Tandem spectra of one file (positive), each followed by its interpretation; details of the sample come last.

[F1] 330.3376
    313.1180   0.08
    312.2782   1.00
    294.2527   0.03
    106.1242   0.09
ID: Ion formula probably C20H44NO2+. Some main peaks are unassigned, so the spectrum may be mixed. tR 526 s.

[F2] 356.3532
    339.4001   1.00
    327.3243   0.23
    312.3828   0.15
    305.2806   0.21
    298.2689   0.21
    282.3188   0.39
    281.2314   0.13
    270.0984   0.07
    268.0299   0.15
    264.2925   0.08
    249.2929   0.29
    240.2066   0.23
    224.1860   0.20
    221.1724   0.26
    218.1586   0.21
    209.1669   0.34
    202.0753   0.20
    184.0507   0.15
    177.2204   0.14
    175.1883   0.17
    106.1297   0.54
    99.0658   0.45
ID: Ion formula probably C22H46NO2+. tR 526 s.

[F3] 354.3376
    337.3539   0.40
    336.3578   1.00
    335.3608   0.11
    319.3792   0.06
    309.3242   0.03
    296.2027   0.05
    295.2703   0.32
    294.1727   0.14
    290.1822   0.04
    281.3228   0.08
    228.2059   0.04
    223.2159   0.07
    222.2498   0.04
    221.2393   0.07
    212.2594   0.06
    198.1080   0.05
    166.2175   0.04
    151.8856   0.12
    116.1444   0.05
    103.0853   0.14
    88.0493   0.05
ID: Ion formula probably C22H44NO2+. Some main peaks are unassigned, so the spectrum may be mixed. tR 527 s.

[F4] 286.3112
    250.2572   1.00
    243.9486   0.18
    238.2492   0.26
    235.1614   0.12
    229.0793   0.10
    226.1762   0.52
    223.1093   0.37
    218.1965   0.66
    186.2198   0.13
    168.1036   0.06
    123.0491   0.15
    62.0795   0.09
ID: Ion formula probably C18H40NO+. This scan alone may not settle the call. Some main peaks are unassigned, so the spectrum may be mixed. tR 530 s.

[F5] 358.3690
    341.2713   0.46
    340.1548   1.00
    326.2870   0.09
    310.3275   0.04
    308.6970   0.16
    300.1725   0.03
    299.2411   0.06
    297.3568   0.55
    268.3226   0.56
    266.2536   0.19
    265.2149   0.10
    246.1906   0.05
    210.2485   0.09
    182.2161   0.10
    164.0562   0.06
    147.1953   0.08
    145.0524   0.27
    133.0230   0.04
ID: Ion formula probably C22H48NO2+. Some main peaks are unassigned, so the spectrum may be mixed. tR 532 s.

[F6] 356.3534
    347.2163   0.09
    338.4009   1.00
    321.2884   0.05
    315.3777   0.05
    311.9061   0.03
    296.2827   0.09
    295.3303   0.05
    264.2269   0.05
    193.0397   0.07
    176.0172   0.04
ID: Ion formula probably C22H46NO2+. Some main peaks are unassigned, so the spectrum may be mixed. tR 536 s.

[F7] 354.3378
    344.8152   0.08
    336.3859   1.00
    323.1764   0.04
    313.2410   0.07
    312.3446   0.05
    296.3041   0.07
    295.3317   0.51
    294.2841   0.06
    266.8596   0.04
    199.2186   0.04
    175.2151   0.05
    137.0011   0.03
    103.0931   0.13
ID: Ion formula C22H44NO2+; adduct and structure open. This scan alone may not settle the call. Some main peaks are unassigned, so the spectrum may be mixed. tR 537 s.

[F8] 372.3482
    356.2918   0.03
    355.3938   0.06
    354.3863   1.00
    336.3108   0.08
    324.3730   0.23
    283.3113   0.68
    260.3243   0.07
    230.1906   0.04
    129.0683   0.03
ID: Ion formula probably C22H46NO3+. This scan alone may not settle the call. Some main peaks are unassigned, so the spectrum may be mixed. tR 539 s.

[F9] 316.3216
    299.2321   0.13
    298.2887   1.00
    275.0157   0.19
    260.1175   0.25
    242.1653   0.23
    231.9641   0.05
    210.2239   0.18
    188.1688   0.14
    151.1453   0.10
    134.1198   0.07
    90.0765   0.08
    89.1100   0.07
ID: Ion formula C19H42NO2+; adduct and structure open. Some main peaks are unassigned, so the spectrum may be mixed. tR 542 s.

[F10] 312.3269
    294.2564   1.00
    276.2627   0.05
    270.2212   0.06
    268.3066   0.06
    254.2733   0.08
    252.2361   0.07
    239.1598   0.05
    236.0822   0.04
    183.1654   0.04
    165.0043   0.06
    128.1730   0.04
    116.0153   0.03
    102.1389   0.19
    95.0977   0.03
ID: Ion formula probably C20H42NO+. Another ion of the same compound would help confirm this. Some main peaks are unassigned, so the spectrum may be mixed. tR 544 s.

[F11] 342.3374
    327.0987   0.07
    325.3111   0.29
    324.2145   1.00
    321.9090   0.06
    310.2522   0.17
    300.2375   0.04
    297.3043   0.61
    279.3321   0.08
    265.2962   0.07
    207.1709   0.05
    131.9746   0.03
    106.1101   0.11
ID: Ion formula probably C21H44NO2+. Some main peaks are unassigned, so the spectrum may be mixed. tR 545 s.

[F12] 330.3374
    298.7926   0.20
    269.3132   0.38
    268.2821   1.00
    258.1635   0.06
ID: Ion formula probably C20H44NO2+. Some main peaks are unassigned, so the spectrum may be mixed. tR 546 s.

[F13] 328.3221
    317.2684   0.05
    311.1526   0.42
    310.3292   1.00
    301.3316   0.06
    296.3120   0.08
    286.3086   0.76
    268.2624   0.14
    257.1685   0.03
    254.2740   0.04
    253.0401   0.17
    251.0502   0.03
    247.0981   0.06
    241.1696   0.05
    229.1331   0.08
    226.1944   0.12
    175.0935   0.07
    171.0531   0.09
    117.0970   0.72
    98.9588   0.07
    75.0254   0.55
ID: Ion formula probably C20H42NO2+. Some main peaks are unassigned, so the spectrum may be mixed. tR 548 s.

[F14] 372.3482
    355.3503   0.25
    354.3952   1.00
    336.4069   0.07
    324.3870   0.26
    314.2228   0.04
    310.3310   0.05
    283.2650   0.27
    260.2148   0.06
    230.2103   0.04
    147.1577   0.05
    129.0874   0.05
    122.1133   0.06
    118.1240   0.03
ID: Ion formula probably C22H46NO3+. Some main peaks are unassigned, so the spectrum may be mixed. tR 549 s.

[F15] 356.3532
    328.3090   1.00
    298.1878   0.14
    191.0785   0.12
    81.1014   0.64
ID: Ion formula C22H46NO2+; adduct and structure open. tR 556 s.

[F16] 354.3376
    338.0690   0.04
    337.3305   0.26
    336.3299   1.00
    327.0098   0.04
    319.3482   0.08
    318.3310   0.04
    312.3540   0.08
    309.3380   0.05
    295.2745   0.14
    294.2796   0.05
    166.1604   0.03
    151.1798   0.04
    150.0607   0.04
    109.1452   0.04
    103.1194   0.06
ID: Ion formula probably C22H44NO2+. tR 557 s.

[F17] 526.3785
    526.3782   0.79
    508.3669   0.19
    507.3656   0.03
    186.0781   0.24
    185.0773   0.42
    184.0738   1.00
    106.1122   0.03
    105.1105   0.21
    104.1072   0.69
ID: Ion formula C26H55NO7P+; adduct and structure open. What was isolated is the M+2 isotope of that ion. tR 559 s.

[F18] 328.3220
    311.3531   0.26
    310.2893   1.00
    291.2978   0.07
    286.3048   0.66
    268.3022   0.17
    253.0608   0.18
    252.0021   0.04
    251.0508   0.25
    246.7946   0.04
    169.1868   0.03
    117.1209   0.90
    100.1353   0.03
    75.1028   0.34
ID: Ion formula C20H42NO2+; adduct and structure open. Some main peaks are unassigned, so the spectrum may be mixed. tR 560 s.

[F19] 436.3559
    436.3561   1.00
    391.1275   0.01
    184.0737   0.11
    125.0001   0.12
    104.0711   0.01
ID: Ion formula probably C23H51NO4P+. tR 564 s.
Ranked candidates: 0.08 2-[hydroxy(octadecoxy)phosphoryl]oxyethyl-trimethylazanium, CCCCCCCCCCCCCCCCCCOP(=O)([O-])OCC[N+](C)(C)C as [M+H]+ | 0.03 CCCCCCCCCCCCCCCCC(C)OP(=O)(O)OCC[N+](C)(C)C as [M]+ | 0.89 none of these
Fragment ions: 125.0001 = C2H6O4P+ | 184.0737 = C5H15NO4P+ | 436.3561 = C23H51NO4P+ precursor

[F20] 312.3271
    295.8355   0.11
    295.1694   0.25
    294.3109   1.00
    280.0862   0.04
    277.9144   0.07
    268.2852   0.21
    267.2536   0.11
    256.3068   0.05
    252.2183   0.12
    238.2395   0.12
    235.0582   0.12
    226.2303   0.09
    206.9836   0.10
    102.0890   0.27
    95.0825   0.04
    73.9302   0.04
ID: Ion formula probably C20H42NO+. This scan alone may not settle the call. Some main peaks are unassigned, so the spectrum may be mixed. tR 573 s.

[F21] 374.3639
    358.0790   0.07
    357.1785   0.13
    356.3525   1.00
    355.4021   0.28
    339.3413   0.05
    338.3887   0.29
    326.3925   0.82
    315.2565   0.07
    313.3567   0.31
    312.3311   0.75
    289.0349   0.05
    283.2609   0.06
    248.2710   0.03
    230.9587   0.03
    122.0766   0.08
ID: Ion formula C22H48NO3+; adduct and structure open. Some main peaks are unassigned, so the spectrum may be mixed. tR 575 s.

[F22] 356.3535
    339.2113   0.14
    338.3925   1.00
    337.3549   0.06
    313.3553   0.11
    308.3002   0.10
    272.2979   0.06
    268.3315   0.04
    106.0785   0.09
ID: Ion formula probably C22H46NO2+. Some main peaks are unassigned, so the spectrum may be mixed. tR 576 s.

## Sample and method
Source: Homo sapiens
Instrument: LTQ Orbitrap Velos
Study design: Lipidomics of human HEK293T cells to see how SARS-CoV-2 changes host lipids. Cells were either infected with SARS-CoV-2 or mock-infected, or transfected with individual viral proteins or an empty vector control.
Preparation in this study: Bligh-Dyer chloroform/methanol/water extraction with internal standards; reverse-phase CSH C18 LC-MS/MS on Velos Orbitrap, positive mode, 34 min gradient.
Material: cells
Treatment: viral protein ORF3a plasmid
Time: 48 h
Strain: HEK293T
Project: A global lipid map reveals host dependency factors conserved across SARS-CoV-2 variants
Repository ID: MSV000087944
